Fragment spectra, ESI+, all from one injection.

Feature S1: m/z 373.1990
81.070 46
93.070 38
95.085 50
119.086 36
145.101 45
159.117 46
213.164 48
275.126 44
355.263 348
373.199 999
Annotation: Ion C20H30NaO5+, likely [M+Na]+ of C20H30O5; structure open. tR 5.0 min.
Fragment ions: 81.070 C6H9+; 93.070 C7H9+; 95.085 C7H11+; 119.086 C9H11+; 159.117 C12H15+; 213.164 C16H21+; 275.126 C14H20NaO4+ loss of C6H10O; 373.199 C20H30NaO5+ precursor

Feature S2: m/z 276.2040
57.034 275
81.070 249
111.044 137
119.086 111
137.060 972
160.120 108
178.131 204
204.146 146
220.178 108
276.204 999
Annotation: Ion formula probably C18H27O2+. The selected precursor is its M+1 isotope peak. tR 5.0 min.

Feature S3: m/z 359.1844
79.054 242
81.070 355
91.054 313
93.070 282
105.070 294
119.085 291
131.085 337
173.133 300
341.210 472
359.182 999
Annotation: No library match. No formula scored well. Fragments with one fitting formula: 173.133 C13H17+, 119.085 C9H11+, 105.070 C8H9+, 93.070 C7H9+, 91.054 C7H7+, 81.070 C6H9+, 79.054 C6H7+. Possible markers: 91.054 (benzyl or tropylium). tR 4.9 min.

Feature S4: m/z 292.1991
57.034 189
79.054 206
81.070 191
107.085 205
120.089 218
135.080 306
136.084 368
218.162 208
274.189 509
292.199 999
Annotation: Composition C18H27O3+; not identified further. The selected precursor is its M+1 isotope peak. tR 4.9 min.

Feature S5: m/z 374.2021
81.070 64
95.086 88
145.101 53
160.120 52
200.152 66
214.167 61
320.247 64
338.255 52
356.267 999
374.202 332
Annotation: Ion formula probably C20H30NaO5+. The selected precursor is its M+1 isotope peak. tR 5.0 min.

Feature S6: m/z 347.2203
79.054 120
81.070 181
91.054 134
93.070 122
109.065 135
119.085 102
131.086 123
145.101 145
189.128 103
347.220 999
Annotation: Ion formula probably C19H32NaO4+. Another ion of the same compound would help confirm this. tR 5.1 min.
Fragment ions: 79.054 C6H7+; 81.070 C6H9+; 91.054 C7H7+; 93.070 C7H9+; 109.065 C7H9O+; 119.085 C9H11+; 189.128 C13H17O+; 347.220 C19H32NaO4+ precursor

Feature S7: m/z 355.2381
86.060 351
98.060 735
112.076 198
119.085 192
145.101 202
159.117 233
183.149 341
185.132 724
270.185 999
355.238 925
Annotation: Ion formula probably C22H31N2O2+. tR 4.9 min.
Fragment ions: 86.060 C4H8NO+; 98.060 C5H8NO+; 112.076 C6H10NO+; 119.085 C9H11+; 159.117 C12H15+; 183.149 C10H19N2O+; 185.132 C14H17+; 270.185 C18H24NO+ loss of C4H7NO; 355.238 C22H31N2O2+ precursor

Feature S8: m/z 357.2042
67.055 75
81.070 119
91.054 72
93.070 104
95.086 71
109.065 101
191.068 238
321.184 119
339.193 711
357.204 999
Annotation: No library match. Candidate ion formulas, none certain: C20H30NaO4+ 0.20. Losses from the precursor: H2O to 339.193, 2 H2O to 321.184. Fragments with one fitting formula: 109.065 C7H9O+, 95.086 C7H11+, 93.070 C7H9+, 91.054 C7H7+, 81.070 C6H9+, 67.055 C5H7+. tR 5.0 min.

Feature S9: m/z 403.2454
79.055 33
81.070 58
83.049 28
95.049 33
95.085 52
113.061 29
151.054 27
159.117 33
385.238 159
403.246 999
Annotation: Composition C22H36NaO5+; not identified further. Likely class: Fatty Acyls. tR 4.9 min.
Fragment ions: 79.055 C6H7+; 81.070 C6H9+; 83.049 C5H7O+; 95.049 C6H7O+; 95.085 C7H11+; 113.061 C6H9O2+; 151.054 C12H7+; 159.117 C12H15+; 403.246 C22H36NaO5+ precursor

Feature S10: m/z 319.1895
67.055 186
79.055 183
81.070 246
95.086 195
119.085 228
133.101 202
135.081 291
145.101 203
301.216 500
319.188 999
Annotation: Ion formula probably C17H28NaO4+. tR 4.9 min.
Fragment ions: 67.055 C5H7+; 79.055 C6H7+; 81.070 C6H9+; 95.086 C7H11+; 119.085 C9H11+; 135.081 C9H11O+; 319.188 C17H28NaO4+ precursor

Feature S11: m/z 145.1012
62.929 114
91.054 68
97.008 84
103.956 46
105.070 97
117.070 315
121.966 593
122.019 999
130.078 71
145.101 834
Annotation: Composition C11H13+; not identified further. A better scan would help confirm this. Much of the strong signal is not assigned to this ion. tR 4.9 min.

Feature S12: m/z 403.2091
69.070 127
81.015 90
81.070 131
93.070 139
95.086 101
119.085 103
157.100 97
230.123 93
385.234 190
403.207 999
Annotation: Ion formula probably C21H32NaO6+. A better scan would help confirm this. tR 4.9 min.
Fragment ions: 69.070 C5H9+; 81.070 C6H9+; 93.070 C7H9+; 95.086 C7H11+; 119.085 C9H11+; 157.100 C12H13+; 403.207 C21H32NaO6+ precursor

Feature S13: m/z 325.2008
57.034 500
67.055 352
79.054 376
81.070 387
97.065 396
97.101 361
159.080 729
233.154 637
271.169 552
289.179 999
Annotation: Composition C18H29O5+; not identified further. A better scan would help confirm this. tR 4.9 min.
Fragment ions: 57.034 C3H5O+; 67.055 C5H7+; 79.054 C6H7+; 81.070 C6H9+; 97.065 C6H9O+; 97.101 C7H13+; 159.080 C11H11O+; 233.154 C15H21O2+ loss of C3H8O3; 271.169 C18H23O2+ loss of 3 H2O

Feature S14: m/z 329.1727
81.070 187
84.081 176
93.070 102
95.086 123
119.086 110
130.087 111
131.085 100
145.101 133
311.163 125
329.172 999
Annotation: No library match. No formula scored well. Losses from the precursor: H2O to 311.163. Fragments with one fitting formula: 130.087 C6H12NO2+, 119.086 C9H11+, 95.086 C7H11+, 93.070 C7H9+, 84.081 C5H10N+, 81.070 C6H9+. Possible markers: 84.081 (lysine or pipecolate immonium). tR 4.9 min.

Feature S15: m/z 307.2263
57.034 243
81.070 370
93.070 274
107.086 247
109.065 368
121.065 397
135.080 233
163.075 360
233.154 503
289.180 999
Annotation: Ion formula probably C19H31O3+. tR 4.9 min.
Fragment ions: 57.034 C3H5O+; 81.070 C6H9+; 93.070 C7H9+; 107.086 C8H11+; 109.065 C7H9O+; 121.065 C8H9O+; 135.080 C9H11O+; 163.075 C10H11O2+; 233.154 C15H21O2+ loss of C4H10O

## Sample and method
Source given for the study: environmental samples
Acquired on: Q Exactive
Sample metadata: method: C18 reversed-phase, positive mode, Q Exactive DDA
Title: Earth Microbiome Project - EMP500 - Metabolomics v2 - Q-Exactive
